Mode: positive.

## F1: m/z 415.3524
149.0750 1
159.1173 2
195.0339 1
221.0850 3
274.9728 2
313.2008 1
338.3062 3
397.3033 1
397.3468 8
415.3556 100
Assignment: Fragments with one fitting formula: 159.1173 C12H15+. It comes off at 4.0 min.

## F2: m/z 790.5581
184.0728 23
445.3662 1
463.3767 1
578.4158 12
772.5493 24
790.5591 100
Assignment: Best ion formula, uncertain: C42H81NO10P+. Class: Glycerophospholipids. Estimated probability 0.86. It comes off at 3.4 min.
Annotated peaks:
  184.0728 C5H15NO4P+
  445.3662 C29H49O3+
  463.3767 C29H51O4+
  578.4158 C30H61NO7P+
  772.5493 C42H79NO9P+
  790.5591 C42H81NO10P+ precursor

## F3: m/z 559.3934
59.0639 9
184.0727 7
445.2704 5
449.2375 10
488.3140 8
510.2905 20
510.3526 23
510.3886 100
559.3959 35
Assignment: Ranked ion formulas (unconfirmed): C29H55N2O8+ 0.11. It comes off at 2.9 min.

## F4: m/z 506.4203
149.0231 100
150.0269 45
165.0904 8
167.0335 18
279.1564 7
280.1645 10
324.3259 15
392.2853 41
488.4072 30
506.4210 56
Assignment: Best ion formula, uncertain: C31H56NO4+. Estimated probability 0.54. It comes off at 4.1 min.
Annotated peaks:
  149.0231 C8H5O3+
  165.0904 C10H13O2+
  167.0335 C8H7O4+
  324.3259 C21H42NO+
  506.4210 C31H56NO4+ precursor

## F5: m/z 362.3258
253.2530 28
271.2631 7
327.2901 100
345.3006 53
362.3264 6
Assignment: Probably MG 17:0, C20H40O4, as [M+NH4]+. Estimated probability 0.83. It comes off at 3.2 min.
Annotated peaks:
  253.2530 C17H33O+
  271.2631 C17H35O2+
  327.2901 C20H39O3+
  345.3006 C20H41O4+
  362.3264 C20H44NO4+ precursor

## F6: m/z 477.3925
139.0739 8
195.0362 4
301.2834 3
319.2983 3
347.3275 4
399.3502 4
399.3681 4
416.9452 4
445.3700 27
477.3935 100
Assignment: Best ion formula, uncertain: C30H53O4+. It comes off at 3.9 min.

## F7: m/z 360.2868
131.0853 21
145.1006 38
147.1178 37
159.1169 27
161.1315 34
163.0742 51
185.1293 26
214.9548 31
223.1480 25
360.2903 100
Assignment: Best ion formula, uncertain: C23H38NO2+. A better scan would help confirm this. It comes off at 3.8 min.

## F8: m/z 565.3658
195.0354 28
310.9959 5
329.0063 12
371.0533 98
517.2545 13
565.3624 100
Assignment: Best ion formula, uncertain: C29H54N2NaO5S+. Another ion of the same compound would help confirm this. It comes off at 3.2 min.

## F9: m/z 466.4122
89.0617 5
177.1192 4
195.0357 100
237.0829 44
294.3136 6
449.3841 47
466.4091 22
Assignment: Best ion formula, uncertain: C25H56NO6+. A better scan would help confirm this. Some main peaks are unassigned, so the spectrum may be mixed. It comes off at 3.1 min.

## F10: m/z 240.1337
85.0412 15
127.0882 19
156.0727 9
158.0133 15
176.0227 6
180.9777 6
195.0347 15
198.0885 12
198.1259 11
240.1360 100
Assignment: Losses from the precursor: C3H6 to 198.0885. It comes off at 3.7 min.

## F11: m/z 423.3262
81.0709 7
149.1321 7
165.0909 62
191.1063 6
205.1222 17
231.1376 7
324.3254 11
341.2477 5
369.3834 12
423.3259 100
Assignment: Best ion formula, uncertain: C29H43O2+. Estimated probability 0.61. It comes off at 4.0 min.
Ranked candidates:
  0.36 CC(C)=CCCC(C)=CC=CC(C)=CCCC1(C)CCc2c(C)c(O)c(C)c(C)c2O1 as [M+H]+
  0.07 Vatiquinone, CC(C)=CCCC(C)=CCCC(C)=CCCC(C)(O)CCC1=C(C)C(=O)C(C)=C(C)C1=O as [M+H-H2O]+
  0.04 CC(C=CC1C(C)CCCC1(C)C)=CC=CC1(C)CCc2c(C)c(O)c(C)c(C)c2O1 as [M+H]+
  0.53 other
Annotated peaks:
  81.0709 C6H9+
  149.1321 C11H17+
  165.0909 C10H13O2+
  191.1063 C12H15O2+
  205.1222 C13H17O2+
  231.1376 C15H19O2+
  341.2477 C23H33O2+
  423.3259 C29H43O2+ precursor

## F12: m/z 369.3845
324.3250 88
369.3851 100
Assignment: Likely Stearamidopropyl dimethylamine, CCCCCCCCCCCCCCCCCC(=O)NCCCN(C)C or a close isomer (C23H48N2O, [M+H]+). Estimated probability 0.81. It comes off at 4.0 min.
Ranked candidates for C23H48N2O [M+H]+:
  0.81 Stearamidopropyl dimethylamine, CCCCCCCCCCCCCCCCCC(=O)NCCCN(C)C
  0.19 other
Annotated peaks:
  324.3250 C21H42NO+
  369.3851 C23H49N2O+ precursor

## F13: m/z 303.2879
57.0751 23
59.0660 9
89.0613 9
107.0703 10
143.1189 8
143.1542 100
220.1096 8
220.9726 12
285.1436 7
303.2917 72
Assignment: Best ion formula, uncertain: C18H39O3+. The call may need more than this one scan. Some main peaks are unassigned, so the spectrum may be mixed. It comes off at 2.9 min.

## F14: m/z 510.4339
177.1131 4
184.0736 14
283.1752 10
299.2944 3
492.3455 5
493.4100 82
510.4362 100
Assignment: [M+NH4]+ of C27H56O7; a weak lead is CCCCCCCCCCCCCCCOCCOCCOCCOCCOCCOCCO or something close to it. Estimated probability 0.51. It comes off at 3.0 min.
Ranked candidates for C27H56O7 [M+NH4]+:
  0.51 CCCCCCCCCCCCCCCOCCOCCOCCOCCOCCOCCO
  0.49 other
Annotated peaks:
  283.1752 C12H27O7+
  493.4100 C27H57O7+
  510.4362 C27H60NO7+ precursor

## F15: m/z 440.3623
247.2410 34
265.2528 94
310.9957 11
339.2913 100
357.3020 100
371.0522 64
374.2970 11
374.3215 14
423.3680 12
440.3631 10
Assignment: Ranked ion formulas (unconfirmed): C28H46N3O+ 0.12. It comes off at 3.0 min.

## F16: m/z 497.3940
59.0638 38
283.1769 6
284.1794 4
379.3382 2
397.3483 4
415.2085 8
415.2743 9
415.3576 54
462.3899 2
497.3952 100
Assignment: Best ion formula, uncertain: C28H53N2O5+. Another ion of the same compound would help confirm this. It comes off at 4.0 min.

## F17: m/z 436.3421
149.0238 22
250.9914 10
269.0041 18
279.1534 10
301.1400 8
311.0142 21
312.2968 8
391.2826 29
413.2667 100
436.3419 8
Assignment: Composition C26H46NO4+; not identified further. A better scan would help confirm this. Some main peaks are unassigned, so the spectrum may be mixed. It comes off at 4.1 min.

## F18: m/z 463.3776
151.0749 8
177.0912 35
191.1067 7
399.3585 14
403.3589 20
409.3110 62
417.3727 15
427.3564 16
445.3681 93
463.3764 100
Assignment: Ion C29H51O4+, likely [M+H]+ of C29H50O4; structure open. Estimated probability 0.84. It comes off at 3.4 min.
Ranked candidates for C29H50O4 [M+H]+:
  0.12 CC1=C(C)C(=O)C2(CCC(C)(O)CCCC(C)CCCC(C)CCCC(C)C)OC2(C)C1=O
  0.11 Alpha-Tocospiro A, CC(=O)C1(O)C(C)=C(C)C(=O)C12CCC(C)(CCCC(C)CCCC(C)CCCC(C)C)O2
  0.11 CC1=C(CCC(C)(O)CCCC(C)CCCC(C)CCCC(C)C)C(=O)C2(C)OC2(C)C1=O
  0.05 CC(=O)C12OC(C)(CCCC(C)CCCC(C)CCCC(C)C)CCC1(O)C(=O)C(C)=C2C
  0.03 CC1=C2CCC(C)(CCCC(C)CCCC(C)CCCC(C)C)OC23OC3(C)C(C)(O)C1=O
  0.58 other
Annotated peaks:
  151.0749 C9H11O2+
  177.0912 C11H13O2+
  191.1067 C12H15O2+
  403.3589 C27H47O2+
  417.3727 C28H49O2+
  427.3564 C29H47O2+
  445.3681 C29H49O3+
  463.3764 C29H51O4+ precursor

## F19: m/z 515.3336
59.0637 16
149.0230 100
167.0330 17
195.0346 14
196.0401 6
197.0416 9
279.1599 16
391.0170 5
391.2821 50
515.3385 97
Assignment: Best ion formula, uncertain: C29H48NaO6+. Estimated probability 0.58. It comes off at 3.7 min.
Annotated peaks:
  149.0230 C8H5O3+
  197.0416 C7H10NaO5+
  279.1599 C16H23O4+
  391.2821 C22H40NaO4+
  515.3385 C29H48NaO6+ precursor

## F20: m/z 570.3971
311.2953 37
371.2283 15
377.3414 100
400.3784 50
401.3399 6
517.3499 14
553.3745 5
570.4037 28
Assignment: Best ion formula, uncertain: C31H56NO8+. Estimated probability 0.56. It comes off at 3.0 min.
Annotated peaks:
  311.2953 C20H39O2+
  377.3414 C25H45O2+
  400.3784 C24H50NO3+
  401.3399 C27H45O2+
  517.3499 C31H49O6+
  553.3745 C31H53O8+
  570.4037 C31H56NO8+ precursor

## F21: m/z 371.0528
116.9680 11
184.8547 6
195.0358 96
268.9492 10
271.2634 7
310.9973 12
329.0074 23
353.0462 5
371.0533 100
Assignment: Reads as metal adduct ion. Estimated probability 0.78. It comes off at 3.2 min.

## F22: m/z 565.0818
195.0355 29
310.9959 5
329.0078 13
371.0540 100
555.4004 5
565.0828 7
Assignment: Ranked ion formulas (unconfirmed): C16H27N2O16P2+ 0.26. It comes off at 3.1 min.

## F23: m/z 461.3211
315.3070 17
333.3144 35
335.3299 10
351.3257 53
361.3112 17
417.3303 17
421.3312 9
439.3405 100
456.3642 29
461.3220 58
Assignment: Best ion formula, uncertain: C26H46NaO5+. Another ion of the same compound would help confirm this. It comes off at 4.0 min.

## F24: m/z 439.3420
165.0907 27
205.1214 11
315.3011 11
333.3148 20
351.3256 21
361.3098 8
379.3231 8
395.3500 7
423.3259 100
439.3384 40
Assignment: Best ion formula, uncertain: C26H47O5+. A better scan would help confirm this. It comes off at 4.0 min.

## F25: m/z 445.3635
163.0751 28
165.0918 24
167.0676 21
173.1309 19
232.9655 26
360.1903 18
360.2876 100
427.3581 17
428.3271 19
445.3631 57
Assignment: Ranked ion formulas (unconfirmed): C24H49N2O5+ 0.12. It comes off at 3.8 min.

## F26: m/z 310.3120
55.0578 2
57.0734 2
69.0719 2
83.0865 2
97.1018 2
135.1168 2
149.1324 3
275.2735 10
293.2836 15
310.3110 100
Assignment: Fragments with one fitting formula: 97.1018 C7H13+, 83.0865 C6H11+. It comes off at 3.5 min.

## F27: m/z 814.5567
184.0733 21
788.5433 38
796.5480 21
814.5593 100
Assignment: Probably PC 36:4;O2, C44H80NO10P, as [M+H]+. Estimated probability 0.71. It comes off at 3.8 min.
Annotated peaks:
  184.0733 C5H15NO4P+
  788.5433 C42H79NO10P+
  796.5480 C44H79NO9P+
  814.5593 C44H81NO10P+ precursor

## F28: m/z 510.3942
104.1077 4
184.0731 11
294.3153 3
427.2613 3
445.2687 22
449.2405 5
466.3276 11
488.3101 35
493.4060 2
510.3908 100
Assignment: Best ion formula, uncertain: C26H57NO6P+. A better scan would help confirm this. It comes off at 2.9 min.

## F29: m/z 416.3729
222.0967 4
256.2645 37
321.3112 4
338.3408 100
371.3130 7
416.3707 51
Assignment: Ranked ion formulas (unconfirmed): C24H50NO4+ 0.77. Under C24H50NO4+: peaks explained: 338.3408 C22H44NO+, 256.2645 C16H34NO+. It comes off at 4.2 min.

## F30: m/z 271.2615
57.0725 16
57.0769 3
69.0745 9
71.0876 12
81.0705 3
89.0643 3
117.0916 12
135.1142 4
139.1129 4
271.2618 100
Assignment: Best ion formula, uncertain: C17H35O2+. It comes off at 3.2 min.

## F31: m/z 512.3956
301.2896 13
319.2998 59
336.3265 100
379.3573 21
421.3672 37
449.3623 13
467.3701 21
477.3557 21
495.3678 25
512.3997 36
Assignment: Best ion formula, uncertain: C29H54NO6+. A better scan would help confirm this. Estimated probability 0.83. It comes off at 3.8 min.
Annotated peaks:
  301.2896 C22H37+
  319.2998 C22H39O+
  336.3265 C22H42NO+
  379.3573 C25H47O2+
  421.3672 C27H49O3+
  449.3623 C28H49O4+
  477.3557 C29H49O5+
  495.3678 C29H51O6+
  512.3997 C29H54NO6+ precursor

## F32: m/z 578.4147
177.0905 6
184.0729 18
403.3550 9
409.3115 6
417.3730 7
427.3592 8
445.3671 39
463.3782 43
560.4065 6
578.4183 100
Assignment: Ion C30H61NO7P+, likely [M+H]+ of C30H60NO7P; structure open. Estimated probability 0.86. It comes off at 3.4 min.
Annotated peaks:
  177.0905 C11H13O2+
  184.0729 C5H15NO4P+
  403.3550 C27H47O2+
  417.3730 C28H49O2+
  427.3592 C29H47O2+
  445.3671 C29H49O3+
  463.3782 C29H51O4+
  560.4065 C30H59NO6P+
  578.4183 C30H61NO7P+ precursor

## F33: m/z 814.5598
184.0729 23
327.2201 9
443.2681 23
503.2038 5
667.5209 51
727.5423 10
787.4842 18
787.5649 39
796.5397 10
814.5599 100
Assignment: Probably PC 36:4;O2, C44H80NO10P, as [M+H]+. A better scan would help confirm this. Estimated probability 0.74. It comes off at 3.2 min.
Annotated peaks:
  184.0729 C5H15NO4P+
  327.2201 C21H29NO2+•
  443.2681 C26H37NO5+•
  503.2038 C23H36O10P+
  667.5209 C43H72O3P+
  727.5423 C44H73NO7+•
  814.5599 C44H81NO10P+ precursor

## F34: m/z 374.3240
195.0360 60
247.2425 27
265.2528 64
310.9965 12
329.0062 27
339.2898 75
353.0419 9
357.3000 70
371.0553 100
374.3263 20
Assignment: Composition C21H44NO4+; not identified further. Class: Glycerolipids. A better scan would help confirm this. Estimated probability 0.96. It comes off at 3.0 min.
Annotated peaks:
  247.2425 C18H31+
  265.2528 C18H33O+
  339.2898 C21H39O3+
  357.3000 C21H41O4+
  374.3263 C21H44NO4+ precursor

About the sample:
Species: Rattus norvegicus
Preparation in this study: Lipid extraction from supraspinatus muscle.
Material: supraspinatus muscle
Time: 60 days after surgery
Health: rotator cuff tear
Setting: right shoulder
Dataset: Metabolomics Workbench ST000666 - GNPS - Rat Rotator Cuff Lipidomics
Keywords: Metabolomics Workbench, ST000666, MS analysis
